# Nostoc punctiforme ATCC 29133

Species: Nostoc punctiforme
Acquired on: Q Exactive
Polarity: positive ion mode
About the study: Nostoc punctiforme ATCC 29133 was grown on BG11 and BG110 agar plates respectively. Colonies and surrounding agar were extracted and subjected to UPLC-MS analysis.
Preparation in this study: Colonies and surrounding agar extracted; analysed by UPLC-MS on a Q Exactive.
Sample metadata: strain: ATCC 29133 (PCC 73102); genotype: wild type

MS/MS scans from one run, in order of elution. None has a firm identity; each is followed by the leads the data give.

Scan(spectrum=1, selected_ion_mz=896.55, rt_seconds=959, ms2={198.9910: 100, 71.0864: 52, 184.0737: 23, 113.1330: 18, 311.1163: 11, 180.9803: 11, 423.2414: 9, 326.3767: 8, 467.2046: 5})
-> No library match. Formula: undetermined. By mass alone: 113.1330 C8H17+, 71.0864 C5H11+.

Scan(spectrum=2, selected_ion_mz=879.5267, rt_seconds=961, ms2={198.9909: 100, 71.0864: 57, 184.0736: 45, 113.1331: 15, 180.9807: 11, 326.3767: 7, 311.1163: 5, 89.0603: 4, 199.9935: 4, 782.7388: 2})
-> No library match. Formula: undetermined. By mass alone: 113.1331 C8H17+, 71.0864 C5H11+.

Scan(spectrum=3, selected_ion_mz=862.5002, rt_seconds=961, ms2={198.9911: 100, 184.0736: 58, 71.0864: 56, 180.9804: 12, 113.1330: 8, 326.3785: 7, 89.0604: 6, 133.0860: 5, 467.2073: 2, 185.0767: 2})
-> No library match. Formula: undetermined. By mass alone: 113.1330 C8H17+, 89.0604 C4H9O2+, 71.0864 C5H11+.

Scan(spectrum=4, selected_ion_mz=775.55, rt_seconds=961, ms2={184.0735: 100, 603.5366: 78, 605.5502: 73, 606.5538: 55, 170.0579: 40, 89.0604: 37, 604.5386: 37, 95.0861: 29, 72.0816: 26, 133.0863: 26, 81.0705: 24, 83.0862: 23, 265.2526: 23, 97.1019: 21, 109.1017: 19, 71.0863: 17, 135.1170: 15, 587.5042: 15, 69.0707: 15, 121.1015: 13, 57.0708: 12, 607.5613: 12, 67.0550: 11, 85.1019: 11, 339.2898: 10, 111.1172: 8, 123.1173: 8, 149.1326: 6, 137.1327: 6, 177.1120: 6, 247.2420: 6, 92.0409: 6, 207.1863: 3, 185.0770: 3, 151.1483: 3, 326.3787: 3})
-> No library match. Formula: undetermined. By mass alone: 149.1326 C11H17+, 137.1327 C10H17+, 135.1170 C10H15+, 133.0863 C6H13O3+, 123.1173 C9H15+, 121.1015 C9H13+, 111.1172 C8H15+, 109.1017 C8H13+, 97.1019 C7H13+, 95.0861 C7H11+, 89.0604 C4H9O2+, 85.1019 C6H13+, 83.0862 C6H11+, 81.0705 C6H9+, 72.0816 C4H10N+, 71.0863 C5H11+, 69.0707 C5H9+, 67.0550 C5H7+. Often a marker: 133.0863 (polyethylene glycol unit), 89.0604 (polyethylene glycol unit); isomers are possible.

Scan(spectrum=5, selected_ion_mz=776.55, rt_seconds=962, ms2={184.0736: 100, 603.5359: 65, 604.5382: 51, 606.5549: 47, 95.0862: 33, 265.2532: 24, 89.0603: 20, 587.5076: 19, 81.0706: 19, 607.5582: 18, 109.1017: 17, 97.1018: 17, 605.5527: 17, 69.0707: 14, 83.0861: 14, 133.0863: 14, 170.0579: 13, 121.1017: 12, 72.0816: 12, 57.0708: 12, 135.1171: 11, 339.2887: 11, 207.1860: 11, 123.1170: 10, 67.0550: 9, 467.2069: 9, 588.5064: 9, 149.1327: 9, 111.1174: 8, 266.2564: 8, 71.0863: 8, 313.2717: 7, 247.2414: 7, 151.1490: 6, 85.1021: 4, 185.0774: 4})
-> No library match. Formula: undetermined. By mass alone: 151.1490 C11H19+, 149.1327 C11H17+, 135.1171 C10H15+, 133.0863 C6H13O3+, 123.1170 C9H15+, 121.1017 C9H13+, 111.1174 C8H15+, 109.1017 C8H13+, 97.1018 C7H13+, 95.0862 C7H11+, 89.0603 C4H9O2+, 83.0861 C6H11+, 81.0706 C6H9+, 72.0816 C4H10N+, 71.0863 C5H11+, 69.0707 C5H9+, 67.0550 C5H7+, 57.0708 C4H9+. Often a marker: 89.0603 (polyethylene glycol unit); isomers are possible.

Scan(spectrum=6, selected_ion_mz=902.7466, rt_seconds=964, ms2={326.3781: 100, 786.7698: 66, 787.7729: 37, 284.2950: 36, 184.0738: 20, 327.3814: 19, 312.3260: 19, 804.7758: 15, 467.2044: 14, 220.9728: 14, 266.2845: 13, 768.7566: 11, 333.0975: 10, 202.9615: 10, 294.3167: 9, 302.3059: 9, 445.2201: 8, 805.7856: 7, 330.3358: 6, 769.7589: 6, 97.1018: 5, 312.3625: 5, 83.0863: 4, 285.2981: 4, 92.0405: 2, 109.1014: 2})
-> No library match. Formula: undetermined. By mass alone: 97.1018 C7H13+.

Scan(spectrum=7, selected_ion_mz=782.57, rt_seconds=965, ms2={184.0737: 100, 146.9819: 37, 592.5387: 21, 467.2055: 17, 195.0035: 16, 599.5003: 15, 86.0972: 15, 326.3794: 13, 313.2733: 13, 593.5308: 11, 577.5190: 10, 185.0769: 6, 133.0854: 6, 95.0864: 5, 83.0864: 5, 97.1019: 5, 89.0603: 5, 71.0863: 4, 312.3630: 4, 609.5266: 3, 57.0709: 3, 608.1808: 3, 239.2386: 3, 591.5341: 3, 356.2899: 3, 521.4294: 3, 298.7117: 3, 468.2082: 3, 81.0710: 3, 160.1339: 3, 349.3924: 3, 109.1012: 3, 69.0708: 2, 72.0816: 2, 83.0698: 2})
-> Ion formula probably C41H83NO10P+. The selected precursor is its M+2 isotope peak.

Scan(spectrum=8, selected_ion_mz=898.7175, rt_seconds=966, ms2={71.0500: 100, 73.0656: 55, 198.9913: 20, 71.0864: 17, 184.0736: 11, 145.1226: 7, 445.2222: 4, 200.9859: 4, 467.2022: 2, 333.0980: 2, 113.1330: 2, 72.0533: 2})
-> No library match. Formula: undetermined. By mass alone: 145.1226 C8H17O2+, 73.0656 C4H9O+, 71.0864 C5H11+, 71.0500 C4H7O+.

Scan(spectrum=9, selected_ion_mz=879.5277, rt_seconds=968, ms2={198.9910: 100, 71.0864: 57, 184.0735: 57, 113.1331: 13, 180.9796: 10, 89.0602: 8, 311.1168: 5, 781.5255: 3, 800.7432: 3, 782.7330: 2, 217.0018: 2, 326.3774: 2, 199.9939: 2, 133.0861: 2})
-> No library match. Formula: undetermined. By mass alone: 113.1331 C8H17+, 89.0602 C4H9O2+, 71.0864 C5H11+.

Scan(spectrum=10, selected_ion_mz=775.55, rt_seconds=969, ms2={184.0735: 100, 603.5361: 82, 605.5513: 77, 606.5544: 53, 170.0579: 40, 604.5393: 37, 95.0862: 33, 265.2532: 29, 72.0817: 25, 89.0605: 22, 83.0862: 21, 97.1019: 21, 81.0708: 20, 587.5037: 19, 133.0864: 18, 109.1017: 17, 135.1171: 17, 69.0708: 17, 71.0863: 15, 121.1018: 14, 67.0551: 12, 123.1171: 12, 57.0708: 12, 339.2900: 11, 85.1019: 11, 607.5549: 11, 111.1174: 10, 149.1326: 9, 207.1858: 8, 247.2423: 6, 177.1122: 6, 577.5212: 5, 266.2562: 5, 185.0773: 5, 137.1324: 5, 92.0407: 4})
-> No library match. Formula: undetermined. By mass alone: 149.1326 C11H17+, 135.1171 C10H15+, 133.0864 C6H13O3+, 123.1171 C9H15+, 121.1018 C9H13+, 111.1174 C8H15+, 109.1017 C8H13+, 97.1019 C7H13+, 95.0862 C7H11+, 89.0605 C4H9O2+, 85.1019 C6H13+, 83.0862 C6H11+, 81.0708 C6H9+, 72.0817 C4H10N+, 71.0863 C5H11+, 69.0708 C5H9+, 67.0551 C5H7+, 57.0708 C4H9+. Often a marker: 133.0864 (polyethylene glycol unit), 89.0605 (polyethylene glycol unit); isomers are possible.

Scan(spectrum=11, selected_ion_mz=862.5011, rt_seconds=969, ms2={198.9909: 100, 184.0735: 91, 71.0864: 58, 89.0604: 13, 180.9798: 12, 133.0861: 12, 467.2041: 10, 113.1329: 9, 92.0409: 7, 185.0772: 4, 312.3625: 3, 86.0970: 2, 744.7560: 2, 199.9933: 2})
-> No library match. Formula: undetermined. By mass alone: 133.0861 C6H13O3+, 113.1329 C8H17+, 89.0604 C4H9O2+, 71.0864 C5H11+.

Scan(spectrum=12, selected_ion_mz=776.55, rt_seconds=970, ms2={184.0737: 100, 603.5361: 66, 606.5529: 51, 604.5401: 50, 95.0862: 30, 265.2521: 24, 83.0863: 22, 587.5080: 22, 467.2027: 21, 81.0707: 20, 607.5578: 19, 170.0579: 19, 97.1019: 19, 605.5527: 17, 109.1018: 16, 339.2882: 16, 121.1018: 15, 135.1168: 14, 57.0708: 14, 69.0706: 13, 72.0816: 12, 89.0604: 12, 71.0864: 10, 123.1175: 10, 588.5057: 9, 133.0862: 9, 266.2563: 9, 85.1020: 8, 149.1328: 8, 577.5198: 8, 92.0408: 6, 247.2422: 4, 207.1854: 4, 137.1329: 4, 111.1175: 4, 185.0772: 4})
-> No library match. Formula: undetermined. By mass alone: 149.1328 C11H17+, 135.1168 C10H15+, 133.0862 C6H13O3+, 123.1175 C9H15+, 121.1018 C9H13+, 109.1018 C8H13+, 97.1019 C7H13+, 95.0862 C7H11+, 89.0604 C4H9O2+, 85.1020 C6H13+, 83.0863 C6H11+, 81.0707 C6H9+, 72.0816 C4H10N+, 71.0864 C5H11+, 69.0706 C5H9+, 57.0708 C4H9+.

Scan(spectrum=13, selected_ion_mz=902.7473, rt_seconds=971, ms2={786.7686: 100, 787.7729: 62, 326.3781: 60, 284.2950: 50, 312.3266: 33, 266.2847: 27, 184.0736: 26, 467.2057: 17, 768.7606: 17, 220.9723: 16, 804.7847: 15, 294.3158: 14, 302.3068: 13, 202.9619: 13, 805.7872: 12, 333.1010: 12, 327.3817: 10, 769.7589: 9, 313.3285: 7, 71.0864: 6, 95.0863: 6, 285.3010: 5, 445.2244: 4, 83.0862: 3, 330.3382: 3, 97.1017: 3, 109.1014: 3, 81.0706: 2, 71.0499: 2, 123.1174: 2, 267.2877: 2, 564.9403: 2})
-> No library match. Formula: undetermined. By mass alone: 95.0863 C7H11+, 71.0864 C5H11+.

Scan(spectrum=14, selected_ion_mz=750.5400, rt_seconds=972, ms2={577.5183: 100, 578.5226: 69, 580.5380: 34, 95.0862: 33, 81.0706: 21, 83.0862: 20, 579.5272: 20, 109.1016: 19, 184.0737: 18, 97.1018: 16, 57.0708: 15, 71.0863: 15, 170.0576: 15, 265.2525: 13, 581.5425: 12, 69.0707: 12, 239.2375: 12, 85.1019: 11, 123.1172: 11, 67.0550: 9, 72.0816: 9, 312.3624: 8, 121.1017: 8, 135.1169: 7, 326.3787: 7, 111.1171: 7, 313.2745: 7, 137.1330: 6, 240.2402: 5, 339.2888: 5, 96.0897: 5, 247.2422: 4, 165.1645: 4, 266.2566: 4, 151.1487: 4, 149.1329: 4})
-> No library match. Formula: undetermined. By mass alone: 137.1330 C10H17+, 135.1169 C10H15+, 123.1172 C9H15+, 121.1017 C9H13+, 111.1171 C8H15+, 109.1016 C8H13+, 97.1018 C7H13+, 95.0862 C7H11+, 85.1019 C6H13+, 83.0862 C6H11+, 81.0706 C6H9+, 72.0816 C4H10N+, 71.0863 C5H11+, 69.0707 C5H9+, 67.0550 C5H7+, 57.0708 C4H9+.

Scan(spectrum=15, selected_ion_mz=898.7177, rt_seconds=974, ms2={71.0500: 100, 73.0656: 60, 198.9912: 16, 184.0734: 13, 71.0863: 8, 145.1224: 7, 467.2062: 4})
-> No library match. Formula: undetermined. By mass alone: 73.0656 C4H9O+, 71.0863 C5H11+, 71.0500 C4H7O+.
